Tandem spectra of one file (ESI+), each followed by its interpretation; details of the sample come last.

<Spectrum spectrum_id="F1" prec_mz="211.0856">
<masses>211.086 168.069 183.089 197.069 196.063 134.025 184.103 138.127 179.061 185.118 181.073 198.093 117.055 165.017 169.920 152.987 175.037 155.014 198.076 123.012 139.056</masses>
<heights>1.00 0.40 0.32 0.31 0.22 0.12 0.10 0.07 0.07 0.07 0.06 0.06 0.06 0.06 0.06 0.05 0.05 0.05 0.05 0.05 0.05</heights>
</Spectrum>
The ion is C13H11N2O+. A better scan would help confirm this. Retention time: 307 s.

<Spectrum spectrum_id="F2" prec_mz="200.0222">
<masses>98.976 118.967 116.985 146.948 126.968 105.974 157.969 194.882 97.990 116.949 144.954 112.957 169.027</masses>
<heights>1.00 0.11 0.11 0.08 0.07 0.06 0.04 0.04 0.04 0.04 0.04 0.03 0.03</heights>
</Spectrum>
Likely inorganic or metal-containing ion. Retention time: 329 s.

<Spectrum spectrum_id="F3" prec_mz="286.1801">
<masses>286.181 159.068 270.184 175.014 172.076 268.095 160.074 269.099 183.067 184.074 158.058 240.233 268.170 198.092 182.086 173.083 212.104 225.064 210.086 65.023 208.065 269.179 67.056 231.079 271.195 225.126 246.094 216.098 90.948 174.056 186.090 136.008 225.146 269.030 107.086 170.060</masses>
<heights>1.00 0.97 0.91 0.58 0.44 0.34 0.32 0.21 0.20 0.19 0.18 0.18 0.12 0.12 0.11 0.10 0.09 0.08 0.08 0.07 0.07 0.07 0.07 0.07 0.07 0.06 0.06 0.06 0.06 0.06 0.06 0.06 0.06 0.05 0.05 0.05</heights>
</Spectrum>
Likely formula C18H23NO2 ([M+H]+, ion C18H24NO2+). Retention time: 300 s.

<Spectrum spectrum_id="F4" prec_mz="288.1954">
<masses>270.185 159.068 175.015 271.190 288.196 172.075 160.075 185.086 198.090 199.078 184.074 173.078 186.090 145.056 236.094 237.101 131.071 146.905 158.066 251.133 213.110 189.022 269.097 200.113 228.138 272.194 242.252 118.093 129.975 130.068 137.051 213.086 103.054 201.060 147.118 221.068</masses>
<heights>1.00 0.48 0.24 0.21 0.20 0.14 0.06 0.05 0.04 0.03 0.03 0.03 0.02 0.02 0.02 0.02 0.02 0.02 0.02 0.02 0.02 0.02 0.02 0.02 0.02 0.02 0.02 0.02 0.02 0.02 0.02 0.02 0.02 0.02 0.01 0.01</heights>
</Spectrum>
Best ion formula, uncertain: C18H26NO2+. A better scan would help confirm this. Retention time: 301 s.
Peak assignments: 159.068 C10H9NO+•; 160.075 C10H10NO+; 172.075 C11H10NO+; 270.185 C18H24NO+ (loss of H2O); 288.196 C18H26NO2+ (precursor)

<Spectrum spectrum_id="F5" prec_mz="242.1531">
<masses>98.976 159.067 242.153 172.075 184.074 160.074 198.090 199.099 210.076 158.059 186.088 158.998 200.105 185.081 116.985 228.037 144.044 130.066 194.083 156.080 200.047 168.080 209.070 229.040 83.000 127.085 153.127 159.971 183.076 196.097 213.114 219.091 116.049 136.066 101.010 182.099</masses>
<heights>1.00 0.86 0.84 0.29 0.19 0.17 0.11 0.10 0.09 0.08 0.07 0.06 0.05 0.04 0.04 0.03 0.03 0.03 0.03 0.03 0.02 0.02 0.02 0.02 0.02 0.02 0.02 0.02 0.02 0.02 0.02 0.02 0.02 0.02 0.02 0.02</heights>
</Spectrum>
The ion is C16H20NO+. Class: Quinolines and derivatives. Retention time: 308 s.
Peak assignments: 158.059 C10H8NO+ (loss of C6H12); 159.067 C10H9NO+•; 172.075 C11H10NO+ (loss of C5H10); 184.074 C12H10NO+ (loss of C4H10); 198.090 C13H12NO+ (loss of C3H8); 200.105 C13H14NO+ (loss of C3H6); 242.153 C16H20NO+ (precursor)

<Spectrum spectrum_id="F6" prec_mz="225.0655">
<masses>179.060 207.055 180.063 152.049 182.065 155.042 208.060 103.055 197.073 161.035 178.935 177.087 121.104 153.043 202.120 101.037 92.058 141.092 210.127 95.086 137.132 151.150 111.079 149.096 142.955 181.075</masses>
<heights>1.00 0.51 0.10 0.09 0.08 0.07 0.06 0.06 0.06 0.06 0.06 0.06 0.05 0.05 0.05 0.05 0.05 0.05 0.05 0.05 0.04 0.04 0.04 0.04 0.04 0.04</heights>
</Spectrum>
[M+H]+ of C13H8N2O2; best candidate, uncertain: phenazine-1-carboxylic acid, O=C(O)c1cccc2nc3ccccc3nc12. A better scan would help confirm this. Retention time: 304 s.
Peak assignments: 152.049 C11H6N+ (loss of C2H3NO2); 161.035 C8H5N2O2+ (loss of C5H4); 179.060 C12H7N2+ (loss of CH2O2); 181.075 C12H9N2+ (loss of CO2); 207.055 C13H7N2O+ (loss of H2O)
Ranked candidates for C13H8N2O2 [M+H]+: phenazine-1-carboxylic acid, O=C(O)c1cccc2nc3ccccc3nc12 (0.52); not listed (0.48)

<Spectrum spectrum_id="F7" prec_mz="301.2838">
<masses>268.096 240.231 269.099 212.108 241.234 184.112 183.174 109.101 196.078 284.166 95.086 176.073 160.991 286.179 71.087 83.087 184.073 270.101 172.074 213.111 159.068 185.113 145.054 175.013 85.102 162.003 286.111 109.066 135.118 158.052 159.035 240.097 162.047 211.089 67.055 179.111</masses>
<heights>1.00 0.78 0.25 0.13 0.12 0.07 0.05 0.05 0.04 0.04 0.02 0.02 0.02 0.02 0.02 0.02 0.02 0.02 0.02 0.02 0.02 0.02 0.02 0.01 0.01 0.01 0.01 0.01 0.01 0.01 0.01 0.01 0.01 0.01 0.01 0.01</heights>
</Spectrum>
Best ion formula, uncertain: C17H37N2O2+. Much of the strong signal is not assigned to this ion. Retention time: 309 s.

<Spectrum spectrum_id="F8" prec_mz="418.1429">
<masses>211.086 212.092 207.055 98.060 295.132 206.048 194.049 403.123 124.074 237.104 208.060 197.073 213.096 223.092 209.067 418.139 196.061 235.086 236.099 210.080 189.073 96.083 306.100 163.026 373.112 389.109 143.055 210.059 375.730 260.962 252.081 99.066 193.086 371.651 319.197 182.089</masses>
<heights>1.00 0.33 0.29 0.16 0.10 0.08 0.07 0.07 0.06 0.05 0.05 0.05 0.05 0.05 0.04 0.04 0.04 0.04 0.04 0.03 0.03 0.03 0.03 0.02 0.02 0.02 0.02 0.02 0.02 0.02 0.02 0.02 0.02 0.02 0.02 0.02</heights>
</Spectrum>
Best ion formula, uncertain: C20H24N3O5S+. Retention time: 303 s.
Peak assignments: 98.060 C5H8NO+; 124.074 C7H10NO+; 194.049 C6H12NO4S+; 197.073 C9H13N2OS+; 206.048 C7H12NO4S+; 207.055 C13H7N2O+; 211.086 C13H11N2O+; 237.104 C12H17N2OS+; 295.132 C19H19O3+; 418.139 C20H24N3O5S+ (precursor)

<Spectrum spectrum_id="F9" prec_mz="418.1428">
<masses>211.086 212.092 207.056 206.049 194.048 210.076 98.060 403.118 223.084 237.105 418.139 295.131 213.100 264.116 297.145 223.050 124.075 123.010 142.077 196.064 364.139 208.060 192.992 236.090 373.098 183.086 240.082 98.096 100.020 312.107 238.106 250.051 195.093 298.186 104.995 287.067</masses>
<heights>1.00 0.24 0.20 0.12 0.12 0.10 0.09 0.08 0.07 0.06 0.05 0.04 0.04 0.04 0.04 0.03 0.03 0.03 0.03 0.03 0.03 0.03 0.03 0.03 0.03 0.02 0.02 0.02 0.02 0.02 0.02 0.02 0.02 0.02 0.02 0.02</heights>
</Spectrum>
Best ion formula, uncertain: C20H24N3O5S+. Retention time: 300 s.
Peak assignments: 98.060 C5H8NO+; 194.048 C6H12NO4S+; 206.049 C7H12NO4S+; 207.056 C13H7N2O+; 210.076 C10H12NO4+; 211.086 C13H11N2O+; 237.105 C12H17N2OS+; 295.131 C19H19O3+; 418.139 C20H24N3O5S+ (precursor)

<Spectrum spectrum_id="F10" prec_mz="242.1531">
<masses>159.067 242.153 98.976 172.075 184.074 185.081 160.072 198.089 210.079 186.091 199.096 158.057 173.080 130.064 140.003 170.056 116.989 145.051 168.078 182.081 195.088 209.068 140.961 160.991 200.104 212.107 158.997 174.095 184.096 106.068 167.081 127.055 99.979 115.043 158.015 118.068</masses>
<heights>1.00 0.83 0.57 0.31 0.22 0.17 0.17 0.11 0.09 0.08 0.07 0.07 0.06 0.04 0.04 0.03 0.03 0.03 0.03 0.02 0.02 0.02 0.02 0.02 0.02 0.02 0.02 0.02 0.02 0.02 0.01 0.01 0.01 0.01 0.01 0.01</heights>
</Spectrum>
The ion is C16H20NO+. Class: Quinolines and derivatives. A better scan would help confirm this. Retention time: 311 s.
Peak assignments: 130.064 C9H8N+; 159.067 C10H9NO+•; 172.075 C11H10NO+ (loss of C5H10); 184.074 C12H10NO+ (loss of C4H10); 186.091 C12H12NO+ (loss of C4H8); 242.153 C16H20NO+ (precursor)

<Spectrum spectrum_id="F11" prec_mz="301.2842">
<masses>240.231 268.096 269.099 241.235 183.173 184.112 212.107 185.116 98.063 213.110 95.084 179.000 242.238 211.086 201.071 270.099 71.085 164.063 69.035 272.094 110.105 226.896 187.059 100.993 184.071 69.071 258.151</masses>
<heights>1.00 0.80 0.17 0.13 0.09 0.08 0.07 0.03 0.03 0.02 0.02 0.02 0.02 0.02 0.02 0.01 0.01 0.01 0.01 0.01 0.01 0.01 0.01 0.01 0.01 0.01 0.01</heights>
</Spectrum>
[M+H]+ of C17H36N2O2; a weak lead is lauramidopropyl dimethylamine oxide, CCCCCCCCCCCC(=O)NCCC[N+](C)(C)[O-] or something close to it. Much of the strong signal is not assigned to this ion. Retention time: 308 s.

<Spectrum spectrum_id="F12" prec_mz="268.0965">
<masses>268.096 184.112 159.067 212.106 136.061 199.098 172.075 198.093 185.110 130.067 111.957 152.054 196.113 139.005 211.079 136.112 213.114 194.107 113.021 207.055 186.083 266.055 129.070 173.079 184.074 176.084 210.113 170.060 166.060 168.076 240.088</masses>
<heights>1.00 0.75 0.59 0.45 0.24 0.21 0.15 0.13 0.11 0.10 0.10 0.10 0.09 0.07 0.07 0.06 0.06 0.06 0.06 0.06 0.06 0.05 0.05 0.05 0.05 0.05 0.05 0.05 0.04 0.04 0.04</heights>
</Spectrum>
Likely formula C16H13NO3 ([M+H]+, ion C16H14NO3+). A better scan would help confirm this. Retention time: 333 s.
Peak assignments: 129.070 C10H9+; 159.067 C10H9NO+•; 170.060 C11H8NO+ (loss of C5H6O2); 172.075 C11H10NO+ (loss of C5H4O2); 184.112 C13H14N+ (loss of C3O3); 196.113 C14H14N+ (loss of C2O3); 199.098 C13H13NO+•; 212.106 C14H14NO+ (loss of C2O2); 268.096 C16H14NO3+ (precursor)
Ranked candidates: Coumarin 343, O=C(O)c1cc2cc3c4c(c2oc1=O)CCCN4CCC3 as [M+H-H2O]+ (0.09); COc1cccc(-c2cc(=O)c3ccccc3o2)c1N as [M+H]+ (0.04); not listed (0.87)

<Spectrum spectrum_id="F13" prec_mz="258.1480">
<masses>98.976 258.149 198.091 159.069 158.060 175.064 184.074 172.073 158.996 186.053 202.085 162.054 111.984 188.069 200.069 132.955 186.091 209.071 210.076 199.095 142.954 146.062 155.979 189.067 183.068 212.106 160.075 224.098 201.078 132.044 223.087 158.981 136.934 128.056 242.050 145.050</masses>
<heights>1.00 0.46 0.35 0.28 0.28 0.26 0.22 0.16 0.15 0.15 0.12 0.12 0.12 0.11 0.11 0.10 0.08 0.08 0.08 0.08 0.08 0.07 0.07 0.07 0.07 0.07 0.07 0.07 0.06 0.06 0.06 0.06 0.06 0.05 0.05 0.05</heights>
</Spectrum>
Best ion formula, uncertain: C16H20NO2+. Retention time: 298 s.

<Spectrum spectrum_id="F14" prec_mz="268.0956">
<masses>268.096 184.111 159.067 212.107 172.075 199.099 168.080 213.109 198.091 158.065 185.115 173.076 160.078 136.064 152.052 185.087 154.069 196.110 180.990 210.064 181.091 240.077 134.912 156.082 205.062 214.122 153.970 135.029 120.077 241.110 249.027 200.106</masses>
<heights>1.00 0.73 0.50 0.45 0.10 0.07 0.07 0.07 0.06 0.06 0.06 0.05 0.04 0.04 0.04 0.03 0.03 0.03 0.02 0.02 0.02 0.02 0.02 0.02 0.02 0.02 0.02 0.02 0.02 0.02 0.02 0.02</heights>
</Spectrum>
The ion is C16H14NO3+. Retention time: 335 s.
Peak assignments: 159.067 C10H9NO+•; 168.080 C12H10N+; 172.075 C11H10NO+ (loss of C5H4O2); 184.111 C13H14N+ (loss of C3O3); 198.091 C13H12NO+ (loss of C3H2O2); 199.099 C13H13NO+•; 212.107 C14H14NO+ (loss of C2O2); 268.096 C16H14NO3+ (precursor)
Ranked candidates: Coumarin 343, O=C(O)c1cc2cc3c4c(c2oc1=O)CCCN4CCC3 as [M+H-H2O]+ (0.30); Cc1cc(=O)oc2c1c(=O)n1c3c(cccc23)CCC1 as [M+H]+ (0.03); not listed (0.67)

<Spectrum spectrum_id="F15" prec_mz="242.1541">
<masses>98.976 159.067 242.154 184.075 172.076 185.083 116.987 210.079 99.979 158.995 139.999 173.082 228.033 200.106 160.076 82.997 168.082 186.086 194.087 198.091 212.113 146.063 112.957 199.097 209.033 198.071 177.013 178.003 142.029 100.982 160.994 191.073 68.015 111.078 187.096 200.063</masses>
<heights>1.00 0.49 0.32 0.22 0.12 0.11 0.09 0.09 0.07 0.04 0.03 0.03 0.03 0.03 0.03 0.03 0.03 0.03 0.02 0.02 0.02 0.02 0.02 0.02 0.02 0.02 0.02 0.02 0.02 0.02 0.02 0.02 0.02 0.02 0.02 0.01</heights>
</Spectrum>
The ion is C16H20NO+. Retention time: 305 s.

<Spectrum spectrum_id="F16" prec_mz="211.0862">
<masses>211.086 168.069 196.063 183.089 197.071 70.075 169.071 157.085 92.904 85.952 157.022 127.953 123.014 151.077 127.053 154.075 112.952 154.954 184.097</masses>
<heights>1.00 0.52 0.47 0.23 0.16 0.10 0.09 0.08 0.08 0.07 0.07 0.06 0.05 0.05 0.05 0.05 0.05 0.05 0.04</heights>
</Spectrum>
Likely formula C13H10N2O ([M+H]+, ion C13H11N2O+). A better scan would help confirm this. Retention time: 302 s.
Peak assignments: 127.053 C10H7+ (loss of C3H4N2O); 168.069 C11H8N2+•; 196.063 C12H8N2O+•; 197.071 C12H9N2O+ (loss of CH2); 211.086 C13H11N2O+ (precursor)
Ranked candidates for C13H10N2O [M+H]+: Pyocyanin, C[n+]1c2ccccc2nc2c([O-])cccc21 (0.20); not listed (0.80)

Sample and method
Source: Pseudomonas aeruginosa
Instrument: impact
Study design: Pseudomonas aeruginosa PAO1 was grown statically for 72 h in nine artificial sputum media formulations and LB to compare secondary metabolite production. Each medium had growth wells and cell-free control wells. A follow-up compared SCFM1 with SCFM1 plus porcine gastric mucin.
Medium: SCFM2 artificial sputum medium
Strain: PAO1
Porcine gastric mucin % w/v: 0.5
Time: 72 h
Setting: static 24-well plate, 37 C
Dataset: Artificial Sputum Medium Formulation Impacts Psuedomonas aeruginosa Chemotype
